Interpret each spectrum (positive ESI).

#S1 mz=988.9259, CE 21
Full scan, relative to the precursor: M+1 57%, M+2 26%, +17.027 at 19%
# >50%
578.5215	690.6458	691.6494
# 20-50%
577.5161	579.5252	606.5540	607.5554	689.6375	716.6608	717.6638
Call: The ion is C63H122NO6+. Observed at 13.8 min.

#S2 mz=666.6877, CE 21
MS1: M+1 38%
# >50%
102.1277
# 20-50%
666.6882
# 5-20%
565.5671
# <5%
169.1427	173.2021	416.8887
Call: Candidate ion formulas, none certain: C42H88N3O2+, score 0.21. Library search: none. Observed at 13.9 min.

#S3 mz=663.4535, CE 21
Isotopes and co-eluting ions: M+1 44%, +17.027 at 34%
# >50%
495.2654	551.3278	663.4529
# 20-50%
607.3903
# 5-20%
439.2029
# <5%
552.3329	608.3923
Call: Likely Tris(2,4-di-tert-butylphenyl)phosphate, CC(C)(C)c1ccc(OP(=O)(Oc2ccc(C(C)(C)C)cc2C(C)(C)C)Oc2ccc(C(C)(C)C)cc2C(C)(C)C)c(C(C)(C)C)c1 or a close isomer (C42H63O4P, [M+H]+). Likely class: Organic phosphoric acids and derivatives. Observed at 13.8 min.
Possible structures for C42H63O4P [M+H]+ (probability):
0.40 Tris(2,4-di-tert-butylphenyl)phosphate, CC(C)(C)c1ccc(OP(=O)(Oc2ccc(C(C)(C)C)cc2C(C)(C)C)Oc2ccc(C(C)(C)C)cc2C(C)(C)C)c(C(C)(C)C)c1
0.04 tris(3,5-ditert-butylphenyl) phosphate, CC(C)(C)c1cc(OP(=O)(Oc2cc(C(C)(C)C)cc(C(C)(C)C)c2)Oc2cc(C(C)(C)C)cc(C(C)(C)C)c2)cc(C(C)(C)C)c1
0.56 none of these
Fragment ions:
663.4529 precursor
607.3903 C38H56O4P+ (C4H8 lost)
551.3278 C34H48O4P+
495.2654 C30H40O4P+
439.2029 C26H32O4P+

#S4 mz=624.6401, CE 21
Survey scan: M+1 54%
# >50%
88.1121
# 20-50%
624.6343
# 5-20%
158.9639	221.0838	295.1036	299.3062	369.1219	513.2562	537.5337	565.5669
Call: Precursor loses C3H9N to 565.5669. Candidate ion formulas, none certain: C39H82N3O2+, score 0.18. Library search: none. Observed at 13.8 min.

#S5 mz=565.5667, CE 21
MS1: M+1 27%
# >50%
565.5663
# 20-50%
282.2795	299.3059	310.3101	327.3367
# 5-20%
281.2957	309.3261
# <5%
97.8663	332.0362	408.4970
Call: Likely N-[2-(hexadecanoylamino)ethyl]octadecanamide, CCCCCCCCCCCCCCCCCC(=O)NCCNC(=O)CCCCCCCCCCCCCCC or a close isomer (C36H72N2O2, [M+H]+). Observed at 14.0 min.
Possible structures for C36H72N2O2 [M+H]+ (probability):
0.72 N-[2-(hexadecanoylamino)ethyl]octadecanamide, CCCCCCCCCCCCCCCCCC(=O)NCCNC(=O)CCCCCCCCCCCCCCC
0.28 none of these
Fragment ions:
565.5663 precursor
327.3367 C20H43N2O+
310.3101 C20H40NO+
309.3261 C20H41N2+
299.3059 C18H39N2O+
282.2795 C18H36NO+
281.2957 C18H37N2+

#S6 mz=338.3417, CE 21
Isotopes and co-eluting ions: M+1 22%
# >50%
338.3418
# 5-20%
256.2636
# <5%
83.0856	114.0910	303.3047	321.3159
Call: C22H44NO+; most likely C22H43NO as [M+H]+. No structure assigned. Observed at 13.9 min.
Fragment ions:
338.3418 precursor
321.3159 C22H41O+ (NH3 lost)
303.3047 C22H39+ (H2O + NH3 lost)
256.2636 C16H34NO+ (C6H10 lost)
114.0910 C6H12NO+
83.0856 C6H11+

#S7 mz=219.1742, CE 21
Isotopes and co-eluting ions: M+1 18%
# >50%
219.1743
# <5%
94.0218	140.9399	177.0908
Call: Ion formula probably C15H23O+. This scan alone may not settle the call. Observed at 14.0 min.

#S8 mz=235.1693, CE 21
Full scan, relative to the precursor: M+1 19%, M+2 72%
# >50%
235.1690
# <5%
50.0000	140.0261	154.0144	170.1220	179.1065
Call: Ion formula probably C15H23O2+. Observed at 13.8 min.

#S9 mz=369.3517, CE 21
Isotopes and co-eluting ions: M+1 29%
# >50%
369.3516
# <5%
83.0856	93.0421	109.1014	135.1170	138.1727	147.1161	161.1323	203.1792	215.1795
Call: Ion formula probably C27H45+. Observed at 14.0 min.
Fragment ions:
369.3516 precursor
215.1795 C16H23+
203.1792 C15H23+
161.1323 C12H17+
147.1161 C11H15+
135.1170 C10H15+
109.1014 C8H13+
83.0856 C6H11+

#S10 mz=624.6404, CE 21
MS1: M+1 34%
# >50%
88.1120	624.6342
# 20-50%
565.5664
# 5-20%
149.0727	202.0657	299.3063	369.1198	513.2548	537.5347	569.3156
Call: Precursor loses C3H9N to 565.5664. Candidate ion formulas, none certain: C39H82N3O2+, score 0.27. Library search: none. Observed at 13.9 min.

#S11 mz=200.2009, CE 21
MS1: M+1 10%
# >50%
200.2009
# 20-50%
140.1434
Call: C12H26NO+; most likely C12H25NO as [M+H]+. No structure assigned. Observed at 13.9 min.
Fragment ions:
200.2009 precursor
140.1434 C9H18N+ (C3H8O lost)

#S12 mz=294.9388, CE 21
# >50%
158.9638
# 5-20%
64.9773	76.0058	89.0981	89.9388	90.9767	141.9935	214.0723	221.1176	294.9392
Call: Likely salt cluster ion: C4O4F6Na3+. This scan alone may not settle the call. Observed at 13.9 min.

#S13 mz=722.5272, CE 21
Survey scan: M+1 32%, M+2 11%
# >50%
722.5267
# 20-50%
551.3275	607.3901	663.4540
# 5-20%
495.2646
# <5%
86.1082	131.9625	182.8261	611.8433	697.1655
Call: Precursor loses C3H9N to 663.4540. Candidate ion formulas, none certain: C45H73NO4P+, score 0.23. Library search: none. Observed at 14.0 min.

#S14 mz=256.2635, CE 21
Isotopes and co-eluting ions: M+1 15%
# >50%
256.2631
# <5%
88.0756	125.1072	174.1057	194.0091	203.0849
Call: The ion is C16H34NO+. Possibly formed in the source. Observed at 13.9 min.

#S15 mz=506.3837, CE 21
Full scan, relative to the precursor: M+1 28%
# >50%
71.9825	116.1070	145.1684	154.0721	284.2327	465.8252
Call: Ion formula probably C30H52NO5+. Some main peaks are unassigned, so the spectrum may be mixed. Observed at 13.9 min.

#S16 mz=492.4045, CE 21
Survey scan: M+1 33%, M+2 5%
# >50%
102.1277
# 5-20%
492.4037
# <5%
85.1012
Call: Ion formula probably C30H54NO4+. This scan alone may not settle the call. Observed at 13.9 min.
Possible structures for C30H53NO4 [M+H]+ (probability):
0.30 CCCCCCNC(=O)CCC(C)C1CCC2C3C(O)CC4CC(O)CCC4(C)C3CC(O)C12C
0.03 CCCCCCNC(=O)CCC(C)C1CCC2C3C(O)C(O)C4CC(O)CCC4(C)C3CCC12C (in silico)
0.67 none of these
Fragment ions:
492.4037 precursor
102.1277 C6H16N+

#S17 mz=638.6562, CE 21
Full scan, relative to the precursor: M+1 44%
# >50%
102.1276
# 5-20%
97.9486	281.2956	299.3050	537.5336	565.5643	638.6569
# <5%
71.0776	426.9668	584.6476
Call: Candidate ion formulas, none certain: C40H84N3O2+, score 0.27. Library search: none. Observed at 13.9 min.

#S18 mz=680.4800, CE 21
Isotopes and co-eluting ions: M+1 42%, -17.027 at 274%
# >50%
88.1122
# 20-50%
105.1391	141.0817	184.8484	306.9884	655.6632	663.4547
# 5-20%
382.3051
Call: The ion is C42H67NO4P+. Another ion of the same compound would help confirm this. Observed at 13.9 min.

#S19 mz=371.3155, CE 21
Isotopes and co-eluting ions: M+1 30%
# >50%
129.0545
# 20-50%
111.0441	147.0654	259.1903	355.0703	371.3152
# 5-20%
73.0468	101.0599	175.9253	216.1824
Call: [M+H]+ of C22H42O4, probably Di(2-ethylhexyl) adipate, CCCCC(CC)COC(=O)CCCCC(=O)OCC(CC)CCCC. Likely class: Fatty Acyls. Observed at 13.8 min.
Possible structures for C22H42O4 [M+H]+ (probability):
0.88 Di(2-ethylhexyl) adipate, CCCCC(CC)COC(=O)CCCCC(=O)OCC(CC)CCCC
0.03 Dioctyl adipate, CCCCCCCCOC(=O)CCCCC(=O)OCCCCCCCC
0.09 none of these
Fragment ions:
371.3152 precursor
259.1903 C14H27O4+
147.0654 C6H11O4+
129.0545 C6H9O3+
111.0441 C6H7O2+
101.0599 C5H9O2+

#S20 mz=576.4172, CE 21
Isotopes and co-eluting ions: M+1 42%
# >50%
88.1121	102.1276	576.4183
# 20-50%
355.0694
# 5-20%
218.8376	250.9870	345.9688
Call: No confident formula. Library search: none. Observed at 13.9 min.

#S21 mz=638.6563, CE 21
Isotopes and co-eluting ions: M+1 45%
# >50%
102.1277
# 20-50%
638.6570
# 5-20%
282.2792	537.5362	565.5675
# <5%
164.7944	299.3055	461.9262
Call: Candidate ion formulas, none certain: C40H84N3O2+, score 0.48. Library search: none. Observed at 13.8 min.

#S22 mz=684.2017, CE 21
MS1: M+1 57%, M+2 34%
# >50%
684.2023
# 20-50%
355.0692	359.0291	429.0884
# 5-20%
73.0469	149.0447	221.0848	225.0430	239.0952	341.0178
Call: Likely siloxane background ion. Observed at 13.9 min.

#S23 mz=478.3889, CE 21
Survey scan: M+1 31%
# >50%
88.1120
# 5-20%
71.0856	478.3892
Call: Ion formula probably C29H52NO4+. Observed at 14.0 min.
Fragment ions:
478.3892 precursor
88.1120 C5H14N+
71.0856 C5H11+

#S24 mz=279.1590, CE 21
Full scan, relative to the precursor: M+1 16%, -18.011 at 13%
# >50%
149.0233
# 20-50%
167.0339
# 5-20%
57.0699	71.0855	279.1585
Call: [M+H]+ of C16H22O4; best candidate, uncertain: MEHP, CCCCC(CC)COC(=O)c1ccccc1C(=O)O. Likely class: Benzene and substituted derivatives. Observed at 13.9 min.
Possible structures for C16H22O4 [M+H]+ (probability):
0.67 MEHP, CCCCC(CC)COC(=O)c1ccccc1C(=O)O
0.04 Octyl hydrogen phthalate, CCCCCCCCOC(=O)c1ccccc1C(=O)O
0.29 none of these
Fragment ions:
279.1585 precursor
167.0339 C8H7O4+
149.0233 C8H5O3+
71.0855 C5H11+
57.0699 C4H9+

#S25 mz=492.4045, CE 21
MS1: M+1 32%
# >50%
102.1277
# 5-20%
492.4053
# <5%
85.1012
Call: [M+H]+ of C30H53NO4; best candidate, uncertain: CCCCCCNC(=O)CCC(C)C1CCC2C3C(O)CC4CC(O)CCC4(C)C3CC(O)C12C. Observed at 14.0 min.
Possible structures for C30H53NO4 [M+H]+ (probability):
0.51 CCCCCCNC(=O)CCC(C)C1CCC2C3C(O)CC4CC(O)CCC4(C)C3CC(O)C12C
0.04 CCCCCCNC(=O)CCC(C)C1CCC2C3C(O)C(O)C4CC(O)CCC4(C)C3CCC12C (in silico)
0.45 none of these
Fragment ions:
492.4053 precursor
102.1277 C6H16N+
85.1012 C6H13+

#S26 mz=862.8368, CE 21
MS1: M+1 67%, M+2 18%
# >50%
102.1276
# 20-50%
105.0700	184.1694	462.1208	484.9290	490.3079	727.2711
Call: No confident formula. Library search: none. Observed at 13.8 min.

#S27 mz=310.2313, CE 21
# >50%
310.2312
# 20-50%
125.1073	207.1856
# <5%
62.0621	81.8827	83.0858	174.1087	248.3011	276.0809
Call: Ion formula probably C17H32N3S+. Observed at 13.9 min.
Possible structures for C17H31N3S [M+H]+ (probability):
0.46 N,N'-dicyclohexylthiomorpholine-4-carboximidamide, C1CCC(N=C(NC2CCCCC2)N2CCSCC2)CC1
0.54 none of these
Fragment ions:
310.2312 precursor
207.1856 C13H23N2+
125.1073 C7H13N2+
83.0858 C6H11+

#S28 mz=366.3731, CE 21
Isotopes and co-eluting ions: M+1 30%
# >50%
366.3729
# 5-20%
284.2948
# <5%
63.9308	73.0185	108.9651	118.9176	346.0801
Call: Ion formula probably C24H48NO+. Observed at 13.9 min.
Possible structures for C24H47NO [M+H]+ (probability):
0.14 N-cyclohexyloctadecanamide, CCCCCCCCCCCCCCCCCC(=O)NC1CCCCC1
0.86 none of these
Fragment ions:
366.3729 precursor
284.2948 C18H38NO+ (C6H10 lost)

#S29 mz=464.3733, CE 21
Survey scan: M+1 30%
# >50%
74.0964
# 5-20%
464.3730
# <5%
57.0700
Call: Ion formula probably C28H50NO4+. Observed at 13.9 min.
Fragment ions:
464.3730 precursor
74.0964 C4H12N+

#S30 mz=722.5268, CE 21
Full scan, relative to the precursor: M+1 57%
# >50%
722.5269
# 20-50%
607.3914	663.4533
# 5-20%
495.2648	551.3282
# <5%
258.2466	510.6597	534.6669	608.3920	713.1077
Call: Precursor loses C3H9N to 663.4533. Candidate ion formulas, none certain: C45H73NO4P+, score 0.36. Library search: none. Observed at 13.9 min.

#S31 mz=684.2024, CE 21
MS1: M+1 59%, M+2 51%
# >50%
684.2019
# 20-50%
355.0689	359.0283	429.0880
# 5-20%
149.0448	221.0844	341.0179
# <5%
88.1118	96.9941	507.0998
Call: Likely siloxane background ion. Observed at 14.0 min.

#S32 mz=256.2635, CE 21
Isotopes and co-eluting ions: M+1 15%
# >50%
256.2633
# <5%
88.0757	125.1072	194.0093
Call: The ion is C16H34NO+. Possibly formed in the source. Observed at 13.8 min.

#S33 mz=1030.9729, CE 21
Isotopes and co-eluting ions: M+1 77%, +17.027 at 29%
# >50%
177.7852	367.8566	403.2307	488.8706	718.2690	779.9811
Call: Ion formula probably C66H128NO6+. This scan alone may not settle the call. Some main peaks are unassigned, so the spectrum may be mixed. Observed at 13.9 min.

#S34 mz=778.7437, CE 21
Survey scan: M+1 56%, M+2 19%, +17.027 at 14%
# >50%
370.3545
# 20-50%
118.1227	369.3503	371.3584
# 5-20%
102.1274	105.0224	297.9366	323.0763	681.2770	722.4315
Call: The ion is C53H96NO2+. This scan alone may not settle the call. Some main peaks are unassigned, so the spectrum may be mixed. Observed at 13.8 min.

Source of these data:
Organism or sample type: Homo sapiens; human cytomegalovirus
MS platform: Thermo Orbitrap Exploris 240
Study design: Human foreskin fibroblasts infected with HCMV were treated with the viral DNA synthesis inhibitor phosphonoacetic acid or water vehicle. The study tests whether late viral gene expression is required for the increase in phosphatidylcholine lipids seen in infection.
Sample metadata: strain: primary human foreskin fibroblasts (HFF); material: cultured primary fibroblast cells; treatment: HCMV infection with vehicle (water); method: positive mode, reversed phase C18; time: 72 hours post infection
Study: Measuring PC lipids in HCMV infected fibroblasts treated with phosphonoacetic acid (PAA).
